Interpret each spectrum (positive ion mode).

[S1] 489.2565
78.931 <4>, 94.102 <3>, 176.992 <100> "C3H7NaO5P+", 195.003 <35> "C3H9NaO6P+", 251.029 <77> "C6H13NaO7P+", 397.211 <22> "C19H35NaO5P+ (loss of C3H8O3)", 489.259 <22> "C22H43NaO8P+ (precursor)"
Annotation: Tentatively the lipid LPG O-16:2 (C22H43O8P, [M+Na]+). tR 7.7 min.

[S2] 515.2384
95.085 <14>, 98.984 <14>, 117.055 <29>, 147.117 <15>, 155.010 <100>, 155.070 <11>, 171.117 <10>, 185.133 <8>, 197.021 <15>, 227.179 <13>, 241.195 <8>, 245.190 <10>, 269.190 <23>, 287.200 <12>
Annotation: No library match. Formula candidates: C25H40O9P+, score 0.73; C30H36NaO6+, score 0.14; C27H40KO7+, score 0.10. Under C25H40O9P+: peaks explained: 287.200 C19H27O2+, 269.190 C19H25O+, 245.190 C17H25O+, 241.195 C18H25+, 227.179 C17H23+, 197.021 C5H10O6P+, 185.133 C14H17+, 171.117 C13H15+, 155.070 C8H11O3+, 155.010 C3H8O5P+, 147.117 C11H15+, 117.055 C5H9O3+, 98.984 H4O4P+, 95.085 C7H11+. tR 6.5 min.

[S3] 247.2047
81.070 <30> "C6H9+", 95.086 <36> "C7H11+", 98.984 <100>, 107.085 <42> "C8H11+", 121.101 <39> "C9H13+", 133.101 <42> "C10H13+", 135.117 <36> "C10H15+", 147.117 <37> "C11H15+", 159.117 <29> "C12H15+ (loss of C5H12O)", 173.021 <38>, 173.133 <41> "C13H17+ (loss of C4H10O)", 189.164 <48> "C14H21+ (loss of C3H6O)", 229.195 <61> "C17H25+ (loss of H2O)", 247.206 <52> "C17H27O+ (precursor)"
Annotation: Ion formula C17H27O+; adduct and structure open. tR 7.0 min.

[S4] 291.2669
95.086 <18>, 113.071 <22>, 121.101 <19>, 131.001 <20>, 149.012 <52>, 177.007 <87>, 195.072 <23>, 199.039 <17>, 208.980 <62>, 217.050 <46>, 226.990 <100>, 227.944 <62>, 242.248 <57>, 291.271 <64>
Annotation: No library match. No formula scored well. Low-mass fragments fit 121.101 C9H13+, 95.086 C7H11+. tR 6.8 min.

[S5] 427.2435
57.034 <4> "C3H5O+", 57.070 <4> "C4H9+", 69.070 <7> "C5H9+", 71.086 <3>, 83.085 <6> "C6H11+", 85.101 <2>, 97.101 <7> "C7H13+", 98.984 <30>, 111.117 <4>, 155.010 <100>, 173.021 <11> "C8H6NaO3+", 229.047 <4> "C11H10NaO4+"
Annotation: Ion formula probably C24H36NaO5+. This ion alone may not settle the call. tR 6.5 min.

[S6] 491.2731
51.895 <3>, 54.912 <2>, 102.100 <3>, 115.086 <6>, 127.148 <3>, 176.992 <100> "C3H7NaO5P+", 195.002 <47> "C3H9NaO6P+", 217.050 <13>, 251.029 <73> "C6H13NaO7P+", 399.226 <17> "C19H37NaO5P+ (loss of C3H8O3)", 448.203 <4>, 485.361 <3>, 491.274 <26> "C22H45NaO8P+ (precursor)"
Annotation: Tentatively the lipid LPG O-16:1 (C22H45O8P, [M+Na]+). tR 12.2 min.

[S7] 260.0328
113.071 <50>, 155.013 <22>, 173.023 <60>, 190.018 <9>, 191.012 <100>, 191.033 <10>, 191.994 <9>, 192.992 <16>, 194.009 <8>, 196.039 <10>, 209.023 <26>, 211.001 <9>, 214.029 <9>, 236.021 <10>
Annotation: Likely metal adduct ion. tR 12.0 min.

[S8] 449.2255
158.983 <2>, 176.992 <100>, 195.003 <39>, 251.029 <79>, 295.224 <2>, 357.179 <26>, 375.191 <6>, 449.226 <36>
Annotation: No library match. Formula candidates: C19H39NaO8P+, score 0.87. Top candidate: [M+Na]+ of C19H39O8P. Under C19H39NaO8P+: main product ions: 375.191 C16H33NaO6P+, 357.179 C16H31NaO5P+, 251.029 C6H13NaO7P+, 195.003 C3H9NaO6P+, 176.992 C3H7NaO5P+. tR 6.6 min.

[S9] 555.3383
57.070 <4>, 69.070 <5> "C5H9+", 83.085 <5> "C6H11+", 97.101 <6> "C7H13+", 98.984 <29> "H4O4P+", 115.087 <37> "C5H11N2O+", 155.010 <100> "C3H8O5P+", 173.021 <13> "C3H10O6P+", 213.001 <14>, 229.047 <6> "C6H14O7P+", 407.204 <3>, 463.231 <6>, 498.356 <3>, 548.833 <4>
Annotation: Tentatively the lipid LPS 19:1 (C25H48NO9P, [M+NH4]+). tR 7.1 min.

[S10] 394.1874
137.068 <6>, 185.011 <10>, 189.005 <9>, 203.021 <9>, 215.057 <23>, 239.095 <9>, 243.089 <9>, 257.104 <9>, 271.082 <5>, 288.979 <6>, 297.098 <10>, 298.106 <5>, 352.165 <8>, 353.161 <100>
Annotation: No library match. Formula candidates: C19H29N3O4P+, score 0.08. tR 7.5 min.

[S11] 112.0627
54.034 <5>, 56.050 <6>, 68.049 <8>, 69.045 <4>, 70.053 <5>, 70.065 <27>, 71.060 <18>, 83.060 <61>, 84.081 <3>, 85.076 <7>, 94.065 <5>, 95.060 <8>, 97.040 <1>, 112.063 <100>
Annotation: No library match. No formula scored well. Low-mass fragments fit 95.060 C5H7N2+, 83.060 C4H7N2+, 71.060 C3H7N2+, 70.065 C4H8N+, 69.045 C3H5N2+, 68.049 C4H6N+, 56.050 C3H6N+, 54.034 C3H4N+. tR 9.6 min.

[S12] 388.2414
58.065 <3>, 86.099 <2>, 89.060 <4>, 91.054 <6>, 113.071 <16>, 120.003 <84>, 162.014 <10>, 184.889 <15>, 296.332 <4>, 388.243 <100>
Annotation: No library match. No formula scored well. Low-mass fragments fit 113.071 C5H9N2O+, 91.054 C7H7+. tR 7.6 min.

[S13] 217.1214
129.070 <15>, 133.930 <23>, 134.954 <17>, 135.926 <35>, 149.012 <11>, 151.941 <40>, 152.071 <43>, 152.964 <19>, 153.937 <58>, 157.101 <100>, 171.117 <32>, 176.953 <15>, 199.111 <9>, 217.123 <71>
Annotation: Ion formula C14H17O2+; adduct and structure open. tR 7.0 min.

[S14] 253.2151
57.070 <30> "C4H9+", 67.054 <20> "C5H7+", 69.070 <23> "C5H9+", 79.054 <19> "C6H7+", 81.070 <38> "C6H9+", 85.101 <100> "C6H13+", 95.085 <44> "C7H11+", 97.101 <15> "C7H13+", 107.085 <38> "C8H11+", 109.101 <19> "C8H13+", 113.096 <91> "C7H13O+", 123.117 <16> "C9H15+", 133.101 <21> "C10H13+", 217.195 <19> "C16H25+ (loss of 2 H2O)"
Annotation: [M+H-H2O]+ of C16H30O3; best candidate, uncertain: 10-keto palmitic acid, CCCCCCC(=O)CCCCCCCCC(=O)O. Likely class: Fatty Acyls. tR 7.2 min.
Candidates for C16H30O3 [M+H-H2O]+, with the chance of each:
  10-keto palmitic acid, CCCCCCC(=O)CCCCCCCCC(=O)O, p=58%
  something else, p=42%

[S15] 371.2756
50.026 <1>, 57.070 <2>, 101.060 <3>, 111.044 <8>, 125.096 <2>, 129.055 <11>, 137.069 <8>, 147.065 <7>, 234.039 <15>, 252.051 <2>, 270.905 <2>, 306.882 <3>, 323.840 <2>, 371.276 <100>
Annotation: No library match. No formula scored well. Low-mass fragments fit 147.065 C6H11O4+, 129.055 C6H9O3+, 125.096 C8H13O+, 111.044 C6H7O2+, 101.060 C5H9O2+, 57.070 C4H9+. tR 7.4 min.

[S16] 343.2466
81.070 <13> "C6H9+", 95.086 <13> "C7H11+", 119.086 <11> "C9H11+", 121.101 <21> "C9H13+", 131.086 <14> "C10H11+", 133.101 <23> "C10H13+", 145.101 <27> "C11H13+", 147.117 <11> "C11H15+", 157.101 <13> "C12H13+", 209.189 <8> "C14H25O+", 239.179 <22> "C18H23+", 257.190 <32> "C18H25O+ (loss of CH10O4)", 275.200 <100> "C18H27O2+ (loss of CH8O3)", 289.216 <20> "C19H29O2+ (loss of 3 H2O)"
Annotation: Tentatively the lipid FA 18:2;O3 methyl ester (C19H34O5, [M+H]+). tR 6.4 min.

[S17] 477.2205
95.086 <3>, 109.101 <5> "C8H13+", 176.992 <23> "C3H7NaO5P+", 195.003 <27> "C3H9NaO6P+", 283.226 <100> "C17H31O3+", 300.335 <4>, 373.335 <4>, 385.174 <5> "C17H31NaO6P+ (loss of C3H8O3)", 403.461 <4>, 477.222 <7> "C20H39NaO9P+ (precursor)"
Annotation: Probably LPG 14:1, C20H39O9P, as [M+Na]+. tR 6.5 min.

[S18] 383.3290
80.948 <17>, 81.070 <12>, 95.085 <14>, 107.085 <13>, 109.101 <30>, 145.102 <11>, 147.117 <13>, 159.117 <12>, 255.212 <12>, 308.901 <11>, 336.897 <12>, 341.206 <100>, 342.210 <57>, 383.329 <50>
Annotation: Ion formula probably C27H43O+. tR 7.6 min.

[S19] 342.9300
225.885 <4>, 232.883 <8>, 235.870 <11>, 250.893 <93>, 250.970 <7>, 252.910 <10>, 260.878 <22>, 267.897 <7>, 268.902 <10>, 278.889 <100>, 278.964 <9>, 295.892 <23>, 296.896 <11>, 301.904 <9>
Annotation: Likely inorganic or metal-containing ion. tR 12.7 min.

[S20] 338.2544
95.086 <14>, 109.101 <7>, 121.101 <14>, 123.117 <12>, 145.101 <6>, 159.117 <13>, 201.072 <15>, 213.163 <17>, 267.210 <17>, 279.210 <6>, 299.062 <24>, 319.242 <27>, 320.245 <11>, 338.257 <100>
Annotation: Ion formula probably C24H33O+. The selected precursor is its M+1 isotope peak. tR 6.7 min.

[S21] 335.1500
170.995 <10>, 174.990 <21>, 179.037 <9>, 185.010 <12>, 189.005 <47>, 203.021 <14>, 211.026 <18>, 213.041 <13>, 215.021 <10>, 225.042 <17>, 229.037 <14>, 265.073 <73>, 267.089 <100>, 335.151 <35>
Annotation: Likely metal adduct ion. tR 8.2 min.

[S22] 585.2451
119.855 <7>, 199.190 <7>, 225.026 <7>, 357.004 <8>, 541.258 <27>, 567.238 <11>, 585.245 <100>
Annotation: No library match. Formula candidates: C34H34N4NaO4+, score 0.16. Precursor loses CO2 to 541.258. tR 8.5 min.

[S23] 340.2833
60.045 <50> "C2H6NO+", 69.070 <16> "C5H9+", 80.948 <6>, 81.070 <13> "C6H9+", 82.945 <7>, 83.086 <16> "C6H11+", 95.086 <8> "C7H11+", 97.101 <16> "C7H13+", 142.159 <6> "C9H20N+", 245.226 <7> "C18H29+ (loss of C2H9NO3)", 263.237 <16> "C18H31O+ (loss of C2H7NO2)", 280.262 <13> "C18H34NO+ (loss of C2H4O2)", 298.273 <32>, 340.284 <100> "C20H38NO3+ (precursor)"
Annotation: Likely formula C20H37NO3 ([M+H]+, ion C20H38NO3+). Likely class: Fatty Acyls. tR 8.0 min.

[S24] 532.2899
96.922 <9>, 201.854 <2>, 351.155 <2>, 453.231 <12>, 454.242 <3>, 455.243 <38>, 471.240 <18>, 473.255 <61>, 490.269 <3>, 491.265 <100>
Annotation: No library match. No formula scored well. tR 7.7 min.

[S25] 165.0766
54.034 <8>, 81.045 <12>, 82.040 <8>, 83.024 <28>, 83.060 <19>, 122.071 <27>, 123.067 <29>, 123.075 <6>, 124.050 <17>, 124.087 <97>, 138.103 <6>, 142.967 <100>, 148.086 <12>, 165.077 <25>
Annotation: Ion formula probably C7H9N4O+. tR 9.6 min.

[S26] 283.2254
57.070 <8> "C4H9+", 69.070 <17> "C5H9+", 73.028 <15> "C3H5O2+", 81.070 <9> "C6H9+", 83.086 <15> "C6H11+", 95.085 <14> "C7H11+", 97.101 <12> "C7H13+", 109.101 <14> "C8H13+", 121.101 <10> "C9H13+", 129.054 <9> "C6H9O3+", 135.117 <13> "C10H15+", 217.050 <11>, 218.052 <15>, 283.226 <100> "C17H31O3+ (precursor)"
Annotation: Tentatively the lipid MG 14:1 (C17H32O4, [M+H-H2O]+). tR 6.5 min.

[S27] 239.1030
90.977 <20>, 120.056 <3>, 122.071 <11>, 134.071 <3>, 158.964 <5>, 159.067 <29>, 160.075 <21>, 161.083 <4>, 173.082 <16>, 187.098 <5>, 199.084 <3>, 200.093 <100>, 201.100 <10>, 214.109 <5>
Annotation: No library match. Formula candidates: C12H11N6+, score 0.87. Under C12H11N6+: assigned ions: 200.093 C10H10N5+, 173.082 C9H9N4+, 159.067 C8H7N4+, 122.071 C6H8N3+. tR 9.0 min.

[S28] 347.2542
95.085 <3> "C7H11+", 107.085 <3> "C8H11+", 131.086 <5> "C10H11+", 133.102 <4> "C10H13+", 143.086 <3> "C11H11+", 145.101 <4> "C11H13+", 157.101 <9> "C12H13+", 171.117 <15> "C13H15+", 185.133 <3> "C14H17+", 199.111 <4>, 213.164 <34>, 227.179 <14> "C17H23+", 255.174 <6>, 347.256 <100> "C20H36NaO3+ (precursor)"
Annotation: Likely formula C20H36O3 ([M+Na]+, ion C20H36NaO3+). This scan alone may not settle the call. tR 6.7 min.

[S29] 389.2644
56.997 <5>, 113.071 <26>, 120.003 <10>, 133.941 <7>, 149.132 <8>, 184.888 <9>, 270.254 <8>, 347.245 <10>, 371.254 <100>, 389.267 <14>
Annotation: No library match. Formula candidates: C20H33N6O2+, score 0.83. Top candidate: [M+H]+ of C20H32N6O2. Under C20H33N6O2+: fragments: 371.254 C20H31N6O+, 347.245 C19H31N4O2+, 149.132 C11H17+, 113.071 C5H9N2O+, 56.997 C2HO2+. Precursor loses H2O to 371.254. tR 7.7 min.

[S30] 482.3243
109.101 <3>, 110.060 <100> "C6H8NO+", 159.116 <4>, 161.131 <3>, 189.128 <2>, 192.102 <3>, 211.146 <2>, 241.158 <3>, 309.256 <2>, 319.243 <11>, 337.252 <33> "C24H33O+", 355.263 <19> "C24H35O2+", 464.316 <3>, 482.327 <2> "C30H44NO4+ (precursor)"
Annotation: Ion formula probably C30H44NO4+. Likely class: Steroids and steroid derivatives. This scan alone may not settle the call. tR 6.8 min.

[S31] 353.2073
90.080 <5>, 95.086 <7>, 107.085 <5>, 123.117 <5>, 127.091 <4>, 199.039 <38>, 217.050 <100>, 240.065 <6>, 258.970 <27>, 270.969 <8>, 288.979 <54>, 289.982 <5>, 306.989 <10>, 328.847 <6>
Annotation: Ion formula probably C18H34KO4+. This ion alone may not settle the call. Much of the strong signal is not assigned to this ion. tR 6.6 min.

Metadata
Organism: Varecia variegata
MS platform: Q Exactive
Extract: 50% methanol
Method: LC-MS/MS, Q Exactive, DDA
Material: feces
Title: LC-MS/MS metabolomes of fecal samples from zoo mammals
